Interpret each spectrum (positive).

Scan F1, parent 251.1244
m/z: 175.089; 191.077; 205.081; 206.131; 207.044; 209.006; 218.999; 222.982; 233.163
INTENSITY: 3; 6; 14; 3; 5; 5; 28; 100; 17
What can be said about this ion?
The ion is C12H20NaO4+. This ion alone may not settle the call. Much of the strong signal is not assigned to this ion. Elutes at 9.0 min.

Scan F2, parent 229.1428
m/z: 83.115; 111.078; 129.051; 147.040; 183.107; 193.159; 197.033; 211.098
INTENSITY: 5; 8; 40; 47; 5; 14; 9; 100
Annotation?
Best ion formula, uncertain: C12H21O4+. A better scan would help confirm this. Much of the strong signal is not assigned to this ion. Elutes at 9.0 min.

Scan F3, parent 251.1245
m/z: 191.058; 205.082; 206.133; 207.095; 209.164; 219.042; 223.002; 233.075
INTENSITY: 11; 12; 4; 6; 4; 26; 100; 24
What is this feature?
Best ion formula, uncertain: C12H20NaO4+. This ion alone may not settle the call. Much of the strong signal is not assigned to this ion. Elutes at 9.1 min.

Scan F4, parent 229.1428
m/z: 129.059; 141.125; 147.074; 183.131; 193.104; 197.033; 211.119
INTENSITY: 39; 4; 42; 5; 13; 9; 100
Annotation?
Best ion formula, uncertain: C12H21O4+. A better scan would help confirm this. Much of the strong signal is not assigned to this ion. Elutes at 9.1 min.

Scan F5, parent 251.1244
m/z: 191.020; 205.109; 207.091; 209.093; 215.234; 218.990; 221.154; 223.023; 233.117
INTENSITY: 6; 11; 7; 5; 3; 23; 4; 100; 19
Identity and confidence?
The ion is C12H20NaO4+. This ion alone may not settle the call. Much of the strong signal is not assigned to this ion. Elutes at 9.1 min.

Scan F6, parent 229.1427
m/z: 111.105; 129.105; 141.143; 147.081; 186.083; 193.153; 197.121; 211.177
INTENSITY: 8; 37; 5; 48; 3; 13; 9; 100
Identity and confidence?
Best ion formula, uncertain: C12H21O4+. A better scan would help confirm this. Much of the strong signal is not assigned to this ion. Elutes at 9.1 min.

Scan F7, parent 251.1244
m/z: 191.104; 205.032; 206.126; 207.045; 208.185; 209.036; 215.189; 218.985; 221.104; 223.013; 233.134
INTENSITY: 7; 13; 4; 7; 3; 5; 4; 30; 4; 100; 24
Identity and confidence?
Best ion formula, uncertain: C12H20NaO4+. This ion alone may not settle the call. Much of the strong signal is not assigned to this ion. Elutes at 9.1 min.

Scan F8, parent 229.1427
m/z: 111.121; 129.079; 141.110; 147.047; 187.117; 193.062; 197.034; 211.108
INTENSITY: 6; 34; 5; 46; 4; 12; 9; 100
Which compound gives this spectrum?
The ion is C12H21O4+. A better scan would help confirm this. Much of the strong signal is not assigned to this ion. Elutes at 9.1 min.

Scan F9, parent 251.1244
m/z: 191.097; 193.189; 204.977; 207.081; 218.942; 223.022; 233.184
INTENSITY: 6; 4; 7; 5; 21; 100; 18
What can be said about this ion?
Best ion formula, uncertain: C12H20NaO4+. This ion alone may not settle the call. Much of the strong signal is not assigned to this ion. Elutes at 9.1 min.

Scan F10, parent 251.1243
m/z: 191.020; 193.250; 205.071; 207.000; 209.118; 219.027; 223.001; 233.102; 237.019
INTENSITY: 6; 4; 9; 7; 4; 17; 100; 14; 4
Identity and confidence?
The ion is C12H20NaO4+. This ion alone may not settle the call. Much of the strong signal is not assigned to this ion. Elutes at 9.1 min.

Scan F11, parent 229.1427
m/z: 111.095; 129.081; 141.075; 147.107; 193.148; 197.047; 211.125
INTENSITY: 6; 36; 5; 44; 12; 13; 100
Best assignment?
Best ion formula, uncertain: C12H21O4+. A better scan would help confirm this. Much of the strong signal is not assigned to this ion. Elutes at 9.1 min.

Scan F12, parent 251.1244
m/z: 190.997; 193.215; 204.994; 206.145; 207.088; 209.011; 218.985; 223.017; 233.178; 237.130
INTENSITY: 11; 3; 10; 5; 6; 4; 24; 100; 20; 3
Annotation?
The ion is C12H20NaO4+. This ion alone may not settle the call. Much of the strong signal is not assigned to this ion. Elutes at 9.1 min.

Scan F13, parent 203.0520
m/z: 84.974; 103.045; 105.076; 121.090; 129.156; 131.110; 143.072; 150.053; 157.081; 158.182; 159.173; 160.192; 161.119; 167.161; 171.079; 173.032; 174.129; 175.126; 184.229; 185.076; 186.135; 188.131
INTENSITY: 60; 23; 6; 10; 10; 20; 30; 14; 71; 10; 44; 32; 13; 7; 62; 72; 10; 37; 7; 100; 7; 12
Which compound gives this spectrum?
Best ion formula, uncertain: C7H8N4NaO2+. This ion alone may not settle the call. Much of the strong signal is not assigned to this ion. Elutes at 9.2 min.

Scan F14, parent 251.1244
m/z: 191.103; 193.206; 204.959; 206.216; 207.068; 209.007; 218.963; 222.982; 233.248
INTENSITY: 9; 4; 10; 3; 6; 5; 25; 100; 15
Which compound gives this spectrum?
Best ion formula, uncertain: C12H20NaO4+. This ion alone may not settle the call. Much of the strong signal is not assigned to this ion. Elutes at 9.2 min.

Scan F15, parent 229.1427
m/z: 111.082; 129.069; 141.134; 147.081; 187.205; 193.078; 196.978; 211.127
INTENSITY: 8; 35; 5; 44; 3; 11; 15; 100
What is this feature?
Best ion formula, uncertain: C12H21O4+. A better scan would help confirm this. Much of the strong signal is not assigned to this ion. Elutes at 9.2 min.

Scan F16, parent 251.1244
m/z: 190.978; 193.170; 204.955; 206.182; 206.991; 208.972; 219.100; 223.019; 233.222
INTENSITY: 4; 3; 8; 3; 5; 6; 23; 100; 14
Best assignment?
Best ion formula, uncertain: C12H20NaO4+. This ion alone may not settle the call. Much of the strong signal is not assigned to this ion. Elutes at 9.2 min.

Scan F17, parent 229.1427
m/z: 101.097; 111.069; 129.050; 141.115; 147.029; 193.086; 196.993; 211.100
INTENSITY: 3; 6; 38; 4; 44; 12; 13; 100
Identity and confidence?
Best ion formula, uncertain: C12H21O4+. A better scan would help confirm this. Much of the strong signal is not assigned to this ion. Elutes at 9.2 min.

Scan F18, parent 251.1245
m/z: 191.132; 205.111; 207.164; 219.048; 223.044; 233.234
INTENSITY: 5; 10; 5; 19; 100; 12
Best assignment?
Best ion formula, uncertain: C12H20NaO4+. This ion alone may not settle the call. Much of the strong signal is not assigned to this ion. Elutes at 9.2 min.

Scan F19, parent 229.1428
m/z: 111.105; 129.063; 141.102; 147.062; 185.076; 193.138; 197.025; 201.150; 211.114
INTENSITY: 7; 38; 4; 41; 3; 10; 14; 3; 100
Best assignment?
The ion is C12H21O4+. A better scan would help confirm this. Much of the strong signal is not assigned to this ion. Elutes at 9.2 min.

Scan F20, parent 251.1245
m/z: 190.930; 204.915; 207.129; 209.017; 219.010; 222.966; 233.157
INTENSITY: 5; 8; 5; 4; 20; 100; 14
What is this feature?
Best ion formula, uncertain: C12H20NaO4+. This ion alone may not settle the call. Much of the strong signal is not assigned to this ion. Elutes at 9.2 min.

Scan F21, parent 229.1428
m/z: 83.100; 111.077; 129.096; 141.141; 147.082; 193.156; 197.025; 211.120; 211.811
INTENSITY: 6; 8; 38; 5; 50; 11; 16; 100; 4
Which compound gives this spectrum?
Best ion formula, uncertain: C12H21O4+. A better scan would help confirm this. Much of the strong signal is not assigned to this ion. Elutes at 9.2 min.

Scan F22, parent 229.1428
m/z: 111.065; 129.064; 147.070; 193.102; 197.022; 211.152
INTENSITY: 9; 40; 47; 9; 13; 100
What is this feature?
Best ion formula, uncertain: C12H21O4+. A better scan would help confirm this. Much of the strong signal is not assigned to this ion. Elutes at 9.2 min.

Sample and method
Organism or sample type: Homo sapiens
Instrument: LTQ Orbitrap Velos (Thermo Scientific)
Preparation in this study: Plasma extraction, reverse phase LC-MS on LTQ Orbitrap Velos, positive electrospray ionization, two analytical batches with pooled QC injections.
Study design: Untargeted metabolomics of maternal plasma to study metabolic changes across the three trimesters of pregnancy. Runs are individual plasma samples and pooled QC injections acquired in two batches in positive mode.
Material: maternal plasma
Project: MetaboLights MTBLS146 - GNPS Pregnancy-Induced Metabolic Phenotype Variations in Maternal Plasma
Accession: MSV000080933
